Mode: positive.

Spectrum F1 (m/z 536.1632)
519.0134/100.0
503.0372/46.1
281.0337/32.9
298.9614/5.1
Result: Reads as siloxane background ion. This scan alone may not settle the call. Estimated probability 0.93. Eluted at 1102 s.

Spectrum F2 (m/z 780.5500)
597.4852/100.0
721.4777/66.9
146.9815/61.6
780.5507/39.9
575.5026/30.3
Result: Ion C42H80NNaO8P+, likely [M+Na]+ of C42H80NO8P; structure open. Estimated probability 0.82. Eluted at 1117 s.
Peaks:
  146.9815 C2H5NaO4P+
  721.4777 C39H71NaO8P+ loss of C3H9N
  780.5507 precursor

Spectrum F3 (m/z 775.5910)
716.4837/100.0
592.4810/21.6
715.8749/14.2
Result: Tentative composition C42H84N2O8P+. Another ion of the same compound would help confirm this. Much of the strong signal is not assigned to this ion. Eluted at 1145 s.

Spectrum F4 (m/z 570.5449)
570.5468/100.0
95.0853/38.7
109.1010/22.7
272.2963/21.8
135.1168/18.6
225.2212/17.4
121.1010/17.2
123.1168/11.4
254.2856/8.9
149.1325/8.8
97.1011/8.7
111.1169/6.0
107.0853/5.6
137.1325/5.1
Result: Fragments with one fitting formula: 149.1325 C11H17+, 137.1325 C10H17+, 135.1168 C10H15+, 123.1168 C9H15+, 121.1010 C9H13+, 111.1169 C8H15+, 109.1010 C8H13+, 107.0853 C8H11+, 97.1011 C7H13+, 95.0853 C7H11+. Eluted at 1171 s.

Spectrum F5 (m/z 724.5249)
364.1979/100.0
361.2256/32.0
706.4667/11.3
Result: Tentative composition C41H75NO7P+. This scan alone may not settle the call. Eluted at 1196 s.

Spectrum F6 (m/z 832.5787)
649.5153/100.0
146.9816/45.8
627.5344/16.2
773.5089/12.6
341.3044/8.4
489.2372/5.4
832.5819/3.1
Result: A weak lead: PC 38:4, C46H84NO8P, [M+Na]+. Estimated probability 0.50. Eluted at 1230 s.
Peaks:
  146.9816 C2H5NaO4P+
  341.3044 C21H41O3+
  489.2372 C25H39NaO6P+
  773.5089 C43H75NaO8P+ loss of C3H9N
  832.5819 precursor

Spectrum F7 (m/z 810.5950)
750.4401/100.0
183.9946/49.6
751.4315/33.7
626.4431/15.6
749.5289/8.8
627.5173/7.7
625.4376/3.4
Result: The ion is C46H85NO8P+. Much of the strong signal is not assigned to this ion. Eluted at 1234 s.

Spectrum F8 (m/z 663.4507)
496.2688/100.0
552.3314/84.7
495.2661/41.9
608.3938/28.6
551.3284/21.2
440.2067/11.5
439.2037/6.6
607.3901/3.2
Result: Likely Tris(2,4-di-tert-butylphenyl)phosphate, CC(C)(C)c1ccc(OP(=O)(Oc2ccc(C(C)(C)C)cc2C(C)(C)C)Oc2ccc(C(C)(C)C)cc2C(C)(C)C)c(C(C)(C)C)c1 (C42H63O4P, [M+H]+). Eluted at 1243 s.

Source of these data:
Organism: Homo sapiens
Mass spectrometer: LTQ Velos ETD
Material: blood plasma
Clinical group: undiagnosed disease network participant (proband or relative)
Method: LC-MS/MS lipidomics, positive mode
Study: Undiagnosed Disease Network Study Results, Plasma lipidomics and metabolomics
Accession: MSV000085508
